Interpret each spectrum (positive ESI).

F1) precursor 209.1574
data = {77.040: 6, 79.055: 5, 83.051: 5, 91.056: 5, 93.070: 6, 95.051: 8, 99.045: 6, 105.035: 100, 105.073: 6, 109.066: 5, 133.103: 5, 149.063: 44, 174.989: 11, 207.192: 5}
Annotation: Low-mass fragments fit 95.051 C6H7O+. Eluted at 4.0 min.

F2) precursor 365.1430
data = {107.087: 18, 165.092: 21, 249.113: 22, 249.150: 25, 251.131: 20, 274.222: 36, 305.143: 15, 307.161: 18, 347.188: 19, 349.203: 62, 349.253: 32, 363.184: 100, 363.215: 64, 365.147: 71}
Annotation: Low-mass fragments fit 107.087 C8H11+. Eluted at 4.0 min.

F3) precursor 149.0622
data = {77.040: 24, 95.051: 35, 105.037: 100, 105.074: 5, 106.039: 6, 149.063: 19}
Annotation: Candidate ion formulas, none certain: C6H13O2S+ (score 0.29, explains 91%). Eluted at 4.1 min.

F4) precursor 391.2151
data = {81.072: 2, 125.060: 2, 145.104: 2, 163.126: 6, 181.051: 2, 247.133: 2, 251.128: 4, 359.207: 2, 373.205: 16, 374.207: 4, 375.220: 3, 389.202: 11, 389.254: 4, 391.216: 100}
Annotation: Mass differences fit H2O to 373.205. Low-mass fragments fit 81.072 C6H9+. Eluted at 4.1 min.

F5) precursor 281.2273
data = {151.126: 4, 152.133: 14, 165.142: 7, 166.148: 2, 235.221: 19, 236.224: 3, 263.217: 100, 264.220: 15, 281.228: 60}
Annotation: Mass differences fit H2O to 263.217, CH2O2 to 235.221. Eluted at 4.1 min.

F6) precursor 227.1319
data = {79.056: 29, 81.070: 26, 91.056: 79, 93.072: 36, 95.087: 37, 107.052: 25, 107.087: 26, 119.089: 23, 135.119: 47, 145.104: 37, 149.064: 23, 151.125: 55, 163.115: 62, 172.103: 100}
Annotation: Mass differences fit CH2O2 + H2O to 163.115. Low-mass fragments fit 151.125 C9H15N2+, 135.119 C10H15+, 107.087 C8H11+, 95.087 C7H11+, 93.072 C7H9+, 79.056 C6H7+. Eluted at 4.1 min.

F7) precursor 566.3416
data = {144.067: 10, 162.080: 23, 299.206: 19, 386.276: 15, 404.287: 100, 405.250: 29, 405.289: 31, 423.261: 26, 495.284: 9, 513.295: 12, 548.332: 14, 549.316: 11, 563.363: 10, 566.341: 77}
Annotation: Mass differences fit NH3 to 549.316, H2O to 548.332, C6H10O5 to 404.287, C6H12O6 to 386.276. Eluted at 4.2 min.

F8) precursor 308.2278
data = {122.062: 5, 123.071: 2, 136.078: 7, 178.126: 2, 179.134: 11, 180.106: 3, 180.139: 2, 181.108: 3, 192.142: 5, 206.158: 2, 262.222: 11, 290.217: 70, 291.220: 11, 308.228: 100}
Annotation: Mass differences fit H2O to 290.217, CH2O2 to 262.222. Eluted at 4.2 min.

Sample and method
Species: Homo sapiens
MS platform: impact
Study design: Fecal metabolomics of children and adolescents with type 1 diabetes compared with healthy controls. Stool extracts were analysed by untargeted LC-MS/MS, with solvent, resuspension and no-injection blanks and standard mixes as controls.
Clinical group: type 1 diabetes
Method: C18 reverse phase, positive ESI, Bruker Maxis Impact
Material: feces
Extract: methanol-water (1:1)
Dataset: SEED Grants - - Fecal
